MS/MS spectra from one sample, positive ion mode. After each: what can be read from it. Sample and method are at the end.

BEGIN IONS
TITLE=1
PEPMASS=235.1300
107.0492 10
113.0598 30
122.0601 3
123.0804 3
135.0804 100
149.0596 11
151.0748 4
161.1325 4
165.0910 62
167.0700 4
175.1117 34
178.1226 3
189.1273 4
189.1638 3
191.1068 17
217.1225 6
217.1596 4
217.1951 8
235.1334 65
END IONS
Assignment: C14H19O3+; most likely C14H18O3 as [M+H]+. No structure assigned. tR 11.6 min.
Assigned peaks: 107.0492 C7H7O+; 113.0598 C6H9O2+; 135.0804 C9H11O+; 149.0596 C9H9O2+ (loss of C5H10O); 165.0910 C10H13O2+ (loss of C4H6O); 167.0700 C9H11O3+ (loss of C5H8); 175.1117 C12H15O+ (loss of C2H4O2); 191.1068 C12H15O2+ (loss of C2H4O); 217.1225 C14H17O2+ (loss of H2O); 235.1334 C14H19O3+ precursor

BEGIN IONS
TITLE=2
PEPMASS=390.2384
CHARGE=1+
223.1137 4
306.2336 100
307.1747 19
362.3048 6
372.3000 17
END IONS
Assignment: Best ion formula, uncertain: C21H32N3O4+. This scan alone may not settle the call. Much of the strong signal is not assigned to this ion. tR 11.6 min.

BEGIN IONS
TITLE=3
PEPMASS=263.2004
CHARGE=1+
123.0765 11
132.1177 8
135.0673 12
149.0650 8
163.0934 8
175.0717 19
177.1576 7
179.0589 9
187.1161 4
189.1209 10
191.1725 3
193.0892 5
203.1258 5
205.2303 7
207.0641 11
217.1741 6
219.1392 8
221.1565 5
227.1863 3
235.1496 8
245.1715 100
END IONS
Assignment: Best ion formula, uncertain: C17H27O2+. This scan alone may not settle the call. Much of the strong signal is not assigned to this ion. tR 11.7 min.

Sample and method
Organism or sample type: Homo sapiens
Mass spectrometer: LTQ Orbitrap Velos
Preparation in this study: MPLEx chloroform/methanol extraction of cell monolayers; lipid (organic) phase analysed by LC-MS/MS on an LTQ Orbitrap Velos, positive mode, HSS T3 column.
Material: primary human airway epithelial cells
Treatment: mock infection
Time: 36 h
Method: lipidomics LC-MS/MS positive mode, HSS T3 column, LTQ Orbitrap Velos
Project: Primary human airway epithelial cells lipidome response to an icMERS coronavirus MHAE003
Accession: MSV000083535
